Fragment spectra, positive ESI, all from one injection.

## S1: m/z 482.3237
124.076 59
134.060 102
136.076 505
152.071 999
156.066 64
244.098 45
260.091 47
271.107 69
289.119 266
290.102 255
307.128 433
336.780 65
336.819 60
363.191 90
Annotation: Ion formula probably C25H44N3O6+. Estimated probability 0.71. RT = 6.5 min.
Annotated peaks: 124.076: C7H10NO+; 134.060: C8H8NO+; 136.076: C8H10NO+; 152.071: C8H10NO2+; 156.066: C7H10NO3+; 244.098: C14H14NO3+; 260.091: C14H14NO4+

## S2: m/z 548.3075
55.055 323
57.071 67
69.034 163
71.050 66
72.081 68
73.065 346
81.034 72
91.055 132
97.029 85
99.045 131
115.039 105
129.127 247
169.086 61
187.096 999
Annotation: Ion formula probably C26H46NO11+. Estimated probability 0.86. RT = 6.8 min.
Annotated peaks: 55.055: C4H7+; 57.071: C4H9+; 69.034: C4H5O+; 71.050: C4H7O+; 73.065: C4H9O+; 81.034: C5H5O+; 91.055: C7H7+; 97.029: C5H5O2+; 99.045: C5H7O2+; 115.039: C5H7O3+; 129.127: C8H17O+; 169.086: C9H13O3+; 187.096: C9H15O4+

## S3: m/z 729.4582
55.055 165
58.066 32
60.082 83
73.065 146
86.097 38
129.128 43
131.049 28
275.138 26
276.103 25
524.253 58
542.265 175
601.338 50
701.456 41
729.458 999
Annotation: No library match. No formula scored well. Low-mass fragments fit 129.128 C8H17O+, 86.097 C5H12N+, 73.065 C4H9O+, 60.082 C3H10N+, 58.066 C3H8N+, 55.055 C4H7+. Often a marker: 86.097 (leucine or isoleucine immonium); isomers are possible. RT = 7.3 min

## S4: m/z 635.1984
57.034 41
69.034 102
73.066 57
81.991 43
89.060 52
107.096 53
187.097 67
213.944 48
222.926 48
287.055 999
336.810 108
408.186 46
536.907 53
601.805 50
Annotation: Ion formula probably C30H35O15+. Estimated probability 0.85. RT = 6.6 min.
Annotated peaks: 57.034: C3H5O+; 69.034: C4H5O+; 73.066: C4H9O+; 89.060: C4H9O2+; 187.097: C9H15O4+; 287.055: C15H11O6+

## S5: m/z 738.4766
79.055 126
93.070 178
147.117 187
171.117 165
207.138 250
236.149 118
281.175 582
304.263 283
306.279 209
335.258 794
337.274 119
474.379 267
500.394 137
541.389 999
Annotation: Ion formula probably C40H68NO11+. This ion alone may not settle the call. Estimated probability 0.53. RT = 8.2 min.
Annotated peaks: 79.055: C6H7+; 93.070: C7H9+; 147.117: C11H15+; 171.117: C13H15+; 207.138: C13H19O2+; 236.149: C10H22NO5+; 281.175: C16H25O4+; 304.263: C20H34NO+; 306.279: C20H36NO+; 335.258: C21H35O3+; 337.274: C21H37O3+; 474.379: C26H52NO6+; 500.394: C28H54NO6+; 541.389: C34H53O5+ loss of C6H15NO6

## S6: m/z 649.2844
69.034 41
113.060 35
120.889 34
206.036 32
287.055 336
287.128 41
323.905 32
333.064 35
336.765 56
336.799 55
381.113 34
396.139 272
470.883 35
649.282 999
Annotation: C31H46NaO13+; most likely C31H46O13 as [M+Na]+. No structure assigned. This ion alone may not settle the call. Estimated probability 0.81. RT = 6.2 min.
Annotated peaks: 69.034: C4H5O+; 113.060: C6H9O2+; 287.055: C15H11O6+; 287.128: C17H19O4+; 396.139: C17H25NaO9+•; 649.282: C31H46NaO13+ (precursor)

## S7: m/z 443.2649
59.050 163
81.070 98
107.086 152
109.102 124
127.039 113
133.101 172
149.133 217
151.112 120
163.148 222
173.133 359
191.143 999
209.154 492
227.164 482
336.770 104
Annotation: Ion formula probably C23H39O8+. Estimated probability 0.53. RT = 6.5 min.
Annotated peaks: 59.050: C3H7O+; 81.070: C6H9+; 107.086: C8H11+; 109.102: C8H13+; 127.039: C6H7O3+; 133.101: C10H13+; 149.133: C11H17+; 151.112: C10H15O+; 163.148: C12H19+; 173.133: C13H17+; 191.143: C13H19O+; 209.154: C13H21O2+; 227.164: C13H23O3+

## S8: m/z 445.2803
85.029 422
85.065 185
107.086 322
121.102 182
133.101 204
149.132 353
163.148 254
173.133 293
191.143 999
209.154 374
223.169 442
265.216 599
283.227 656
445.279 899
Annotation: C23H41O8+; most likely C23H40O8 as [M+H]+. No structure assigned. Estimated probability 0.70. RT = 6.4 min.
Annotated peaks: 85.029: C4H5O2+; 85.065: C5H9O+; 107.086: C8H11+; 121.102: C9H13+; 133.101: C10H13+; 149.132: C11H17+; 163.148: C12H19+; 173.133: C13H17+; 191.143: C13H19O+; 209.154: C13H21O2+; 223.169: C14H23O2+; 265.216: C17H29O2+ loss of C6H12O6; 283.227: C17H31O3+ loss of C6H10O5; 445.279: C23H41O8+ (precursor)

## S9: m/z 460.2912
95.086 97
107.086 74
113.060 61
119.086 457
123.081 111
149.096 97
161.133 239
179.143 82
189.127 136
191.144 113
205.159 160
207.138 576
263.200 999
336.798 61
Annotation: Ion formula probably C23H42NO8+. Estimated probability 0.79. RT = 6.9 min.
Annotated peaks: 95.086: C7H11+; 107.086: C8H11+; 113.060: C6H9O2+; 119.086: C9H11+; 123.081: C8H11O+; 149.096: C10H13O+; 161.133: C12H17+; 179.143: C12H19O+; 189.127: C13H17O+; 191.144: C13H19O+; 205.159: C14H21O+; 207.138: C13H19O2+; 263.200: C17H27O2+ loss of C6H15NO6

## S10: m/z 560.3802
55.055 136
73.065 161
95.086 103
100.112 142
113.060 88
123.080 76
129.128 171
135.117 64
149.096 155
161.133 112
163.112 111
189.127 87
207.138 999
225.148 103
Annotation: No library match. Formula candidates: C29H54NO9+ 0.74. If C29H54NO9+: fragment formulas: 225.148 C13H21O3+, 207.138 C13H19O2+, 189.127 C13H17O+, 163.112 C11H15O+, 161.133 C12H17+, 149.096 C10H13O+, 135.117 C10H15+, 129.128 C8H17O+, 123.080 C8H11O+, 113.060 C6H9O2+, 95.086 C7H11+, 73.065 C4H9O+, 55.055 C4H7+. RT = 7.0 min

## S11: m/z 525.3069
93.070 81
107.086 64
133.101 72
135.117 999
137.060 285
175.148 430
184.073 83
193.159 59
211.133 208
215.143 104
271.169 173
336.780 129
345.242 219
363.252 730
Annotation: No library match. Formula candidates: C28H45O9+ 0.84. If C28H45O9+: assigned ions: 363.252 C22H35O4+, 345.242 C22H33O3+, 271.169 C18H23O2+, 215.143 C15H19O+, 211.133 C12H19O3+, 193.159 C13H21O+, 175.148 C13H19+, 137.060 C8H9O2+, 135.117 C10H15+, 133.101 C10H13+, 107.086 C8H11+, 93.070 C7H9+. Precursor loses C6H10O5 to 363.252, C6H12O6 to 345.242. RT = 6.9 min

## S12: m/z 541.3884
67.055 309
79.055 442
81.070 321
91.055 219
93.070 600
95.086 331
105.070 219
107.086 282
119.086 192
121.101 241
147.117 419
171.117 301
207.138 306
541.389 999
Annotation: Ion formula probably C34H53O5+. RT = 8.2 min.
Annotated peaks: 67.055: C5H7+; 79.055: C6H7+; 81.070: C6H9+; 91.055: C7H7+; 93.070: C7H9+; 95.086: C7H11+; 105.070: C8H9+; 107.086: C8H11+; 119.086: C9H11+; 121.101: C9H13+; 147.117: C11H15+; 171.117: C13H15+; 207.138: C13H19O2+; 541.389: C34H53O5+ (precursor)

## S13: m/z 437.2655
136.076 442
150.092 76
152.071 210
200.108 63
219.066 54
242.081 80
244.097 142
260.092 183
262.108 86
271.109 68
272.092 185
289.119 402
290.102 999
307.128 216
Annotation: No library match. No formula scored well. Low-mass fragments fit 152.071 C8H10NO2+, 150.092 C9H12NO+. RT = 6.5 min

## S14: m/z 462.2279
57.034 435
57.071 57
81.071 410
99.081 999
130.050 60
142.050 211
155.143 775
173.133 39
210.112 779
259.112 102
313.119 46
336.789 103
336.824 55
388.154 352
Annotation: Ion formula probably C28H32NO5+. Estimated probability 0.51. RT = 6.4 min.
Annotated peaks: 57.034: C3H5O+; 57.071: C4H9+; 81.071: C6H9+; 99.081: C6H11O+; 130.050: C5H8NO3+; 142.050: C6H8NO3+; 155.143: C10H19O+; 210.112: C11H16NO3+; 259.112: C19H15O+; 388.154: C24H22NO4+ loss of C4H10O

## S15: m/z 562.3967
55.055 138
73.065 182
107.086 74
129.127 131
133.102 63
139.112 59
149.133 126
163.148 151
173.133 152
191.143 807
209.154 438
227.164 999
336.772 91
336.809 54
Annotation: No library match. Formula candidates: C29H56NO9+ 0.65. If C29H56NO9+: assigned ions: 227.164 C13H23O3+, 209.154 C13H21O2+, 191.143 C13H19O+, 173.133 C13H17+, 163.148 C12H19+, 149.133 C11H17+, 139.112 C9H15O+, 133.102 C10H13+, 129.127 C8H17O+, 107.086 C8H11+, 73.065 C4H9O+, 55.055 C4H7+. RT = 6.5 min

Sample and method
Species: Hydnophytum simplex
MS platform: Orbitrap Fusion
Run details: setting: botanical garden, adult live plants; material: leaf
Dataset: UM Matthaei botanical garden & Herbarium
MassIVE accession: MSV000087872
